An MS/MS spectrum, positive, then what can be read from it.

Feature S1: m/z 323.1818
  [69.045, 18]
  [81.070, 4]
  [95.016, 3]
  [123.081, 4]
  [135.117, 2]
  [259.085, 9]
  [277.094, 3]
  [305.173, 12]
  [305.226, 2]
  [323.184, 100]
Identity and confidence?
Small ions: 135.117 C10H15+, 123.081 C8H11O+, 81.070 C6H9+, 69.045 C3H5N2+. tR 2.1 min.

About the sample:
MS platform: Q Exactive
Run type: blank
Method: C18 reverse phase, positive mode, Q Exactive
Project: ONR Primary - Rat - plasma
Tags: GNPS, ONR, sleep, metabolomics
